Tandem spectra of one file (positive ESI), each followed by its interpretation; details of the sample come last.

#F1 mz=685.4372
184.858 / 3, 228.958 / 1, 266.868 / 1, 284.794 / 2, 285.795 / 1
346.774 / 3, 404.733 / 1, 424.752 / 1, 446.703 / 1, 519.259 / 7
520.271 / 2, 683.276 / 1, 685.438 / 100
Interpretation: Best ion formula, uncertain: C42H63NaO4P+. Another ion of the same compound would help confirm this. RT = 6.8 min

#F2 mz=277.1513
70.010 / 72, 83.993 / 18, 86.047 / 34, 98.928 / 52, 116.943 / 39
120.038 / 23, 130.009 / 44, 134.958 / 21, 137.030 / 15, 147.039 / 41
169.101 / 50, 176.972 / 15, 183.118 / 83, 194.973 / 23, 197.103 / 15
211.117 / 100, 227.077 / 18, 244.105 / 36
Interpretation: No formula scored well. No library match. RT = 2.7 min

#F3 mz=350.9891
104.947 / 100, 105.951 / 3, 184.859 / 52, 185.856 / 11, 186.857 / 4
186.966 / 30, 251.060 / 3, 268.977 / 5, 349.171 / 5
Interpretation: Likely inorganic or metal-containing ion. RT = 6.3 min

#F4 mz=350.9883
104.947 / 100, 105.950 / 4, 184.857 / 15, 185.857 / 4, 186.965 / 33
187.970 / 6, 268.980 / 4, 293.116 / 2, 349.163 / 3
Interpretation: Likely inorganic or metal-containing ion. RT = 6.0 min

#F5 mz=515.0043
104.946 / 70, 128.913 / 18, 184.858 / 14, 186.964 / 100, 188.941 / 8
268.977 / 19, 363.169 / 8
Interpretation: Likely inorganic or metal-containing ion. RT = 5.9 min

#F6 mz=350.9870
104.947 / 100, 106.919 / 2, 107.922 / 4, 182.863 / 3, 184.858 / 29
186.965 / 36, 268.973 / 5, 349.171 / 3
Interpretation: Likely inorganic or metal-containing ion. RT = 6.1 min

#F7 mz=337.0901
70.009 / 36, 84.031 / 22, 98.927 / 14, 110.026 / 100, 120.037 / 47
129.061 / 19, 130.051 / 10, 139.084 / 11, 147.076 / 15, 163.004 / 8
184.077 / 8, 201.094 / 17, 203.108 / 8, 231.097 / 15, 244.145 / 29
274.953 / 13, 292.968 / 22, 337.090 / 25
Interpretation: No formula scored well. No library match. RT = 3.0 min

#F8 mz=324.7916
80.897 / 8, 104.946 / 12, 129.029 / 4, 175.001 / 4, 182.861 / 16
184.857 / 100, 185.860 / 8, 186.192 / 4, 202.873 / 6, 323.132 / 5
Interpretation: Likely inorganic or metal-containing ion. RT = 6.9 min

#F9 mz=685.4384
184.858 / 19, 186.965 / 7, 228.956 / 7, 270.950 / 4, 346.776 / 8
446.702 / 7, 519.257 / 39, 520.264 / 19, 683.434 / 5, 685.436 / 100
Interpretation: Ion formula C42H63NaO4P+; adduct and structure open. Another ion of the same compound would help confirm this. RT = 6.3 min

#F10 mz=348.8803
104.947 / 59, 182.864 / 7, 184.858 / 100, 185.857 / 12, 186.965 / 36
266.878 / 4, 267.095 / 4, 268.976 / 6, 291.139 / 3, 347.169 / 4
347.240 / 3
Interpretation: Likely inorganic or metal-containing ion. RT = 7.1 min

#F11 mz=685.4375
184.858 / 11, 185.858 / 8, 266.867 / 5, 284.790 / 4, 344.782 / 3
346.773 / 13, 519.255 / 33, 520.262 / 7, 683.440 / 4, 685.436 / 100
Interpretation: Best ion formula, uncertain: C42H63NaO4P+. Another ion of the same compound would help confirm this. RT = 6.4 min

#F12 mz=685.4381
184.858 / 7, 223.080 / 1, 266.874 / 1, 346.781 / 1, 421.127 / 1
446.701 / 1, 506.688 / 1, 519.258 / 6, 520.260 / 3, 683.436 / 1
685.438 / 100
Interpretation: Best ion formula, uncertain: C42H63NaO4P+. Another ion of the same compound would help confirm this. RT = 6.8 min

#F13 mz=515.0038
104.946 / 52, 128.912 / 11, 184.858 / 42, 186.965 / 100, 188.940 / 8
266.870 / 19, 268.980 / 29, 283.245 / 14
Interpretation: Likely inorganic or metal-containing ion. RT = 6.1 min

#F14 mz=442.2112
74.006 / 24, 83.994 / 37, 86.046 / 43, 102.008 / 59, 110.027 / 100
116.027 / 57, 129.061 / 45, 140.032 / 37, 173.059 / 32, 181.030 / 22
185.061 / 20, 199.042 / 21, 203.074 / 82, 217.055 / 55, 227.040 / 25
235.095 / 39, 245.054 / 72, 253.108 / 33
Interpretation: No formula scored well. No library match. RT = 2.7 min

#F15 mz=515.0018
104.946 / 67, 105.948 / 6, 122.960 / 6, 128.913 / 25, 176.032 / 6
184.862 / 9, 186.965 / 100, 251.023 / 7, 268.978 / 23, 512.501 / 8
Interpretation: Likely inorganic or metal-containing ion. RT = 5.8 min

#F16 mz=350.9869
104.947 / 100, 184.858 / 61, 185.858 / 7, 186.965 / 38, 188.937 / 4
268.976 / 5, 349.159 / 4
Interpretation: Likely inorganic or metal-containing ion. RT = 6.3 min

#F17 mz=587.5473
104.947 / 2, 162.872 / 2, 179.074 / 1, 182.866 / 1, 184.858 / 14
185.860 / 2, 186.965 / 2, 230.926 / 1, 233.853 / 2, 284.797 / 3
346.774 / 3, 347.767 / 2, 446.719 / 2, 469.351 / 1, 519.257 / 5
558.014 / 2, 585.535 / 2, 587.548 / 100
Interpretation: Likely inorganic or metal-containing ion. RT = 7.0 min

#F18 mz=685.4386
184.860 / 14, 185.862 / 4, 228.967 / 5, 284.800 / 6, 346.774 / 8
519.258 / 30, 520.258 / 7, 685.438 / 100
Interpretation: Ion formula C42H63NaO4P+; adduct and structure open. Another ion of the same compound would help confirm this. RT = 6.3 min

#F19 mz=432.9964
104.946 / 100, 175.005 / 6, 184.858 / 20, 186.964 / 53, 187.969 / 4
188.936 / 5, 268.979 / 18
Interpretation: Likely inorganic or metal-containing ion. RT = 5.8 min

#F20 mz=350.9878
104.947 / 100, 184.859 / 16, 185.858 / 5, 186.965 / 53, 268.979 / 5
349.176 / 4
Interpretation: Likely inorganic or metal-containing ion. RT = 6.0 min

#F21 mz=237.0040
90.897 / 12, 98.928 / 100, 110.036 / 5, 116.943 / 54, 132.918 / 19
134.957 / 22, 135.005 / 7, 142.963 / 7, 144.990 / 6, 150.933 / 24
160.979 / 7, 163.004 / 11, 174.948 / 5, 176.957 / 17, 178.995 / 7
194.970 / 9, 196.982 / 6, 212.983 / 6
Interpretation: Likely inorganic or metal-containing ion. RT = 2.3 min

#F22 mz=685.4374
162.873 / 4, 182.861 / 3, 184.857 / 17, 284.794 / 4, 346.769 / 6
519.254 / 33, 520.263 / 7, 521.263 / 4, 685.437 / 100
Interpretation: Best ion formula, uncertain: C42H63NaO4P+. Another ion of the same compound would help confirm this. RT = 6.4 min

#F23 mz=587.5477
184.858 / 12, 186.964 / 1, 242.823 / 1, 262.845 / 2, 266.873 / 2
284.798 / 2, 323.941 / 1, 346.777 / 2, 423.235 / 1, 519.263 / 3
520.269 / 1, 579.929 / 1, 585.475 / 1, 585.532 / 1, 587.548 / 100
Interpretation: Likely inorganic or metal-containing ion. RT = 7.0 min

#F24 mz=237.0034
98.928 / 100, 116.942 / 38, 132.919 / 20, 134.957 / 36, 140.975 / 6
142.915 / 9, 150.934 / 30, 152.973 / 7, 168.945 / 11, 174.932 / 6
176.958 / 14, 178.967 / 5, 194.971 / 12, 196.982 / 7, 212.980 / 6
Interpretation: Likely inorganic or metal-containing ion. RT = 2.3 min

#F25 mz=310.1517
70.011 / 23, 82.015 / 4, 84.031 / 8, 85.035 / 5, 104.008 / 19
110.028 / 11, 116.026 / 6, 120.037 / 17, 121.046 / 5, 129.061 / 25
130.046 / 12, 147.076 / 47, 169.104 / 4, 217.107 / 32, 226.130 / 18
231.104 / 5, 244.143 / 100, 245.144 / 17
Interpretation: No formula scored well. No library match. RT = 2.8 min

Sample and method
Species: Bifidobacterium longum subsp. infantis
Acquired on: impact HD
Medium: diluted BHI
Setting: anaerobic
Extract: 50% methanol-water
Treatment: coffee extract
Time: 48 h
Strain: ATCC 15697
Title: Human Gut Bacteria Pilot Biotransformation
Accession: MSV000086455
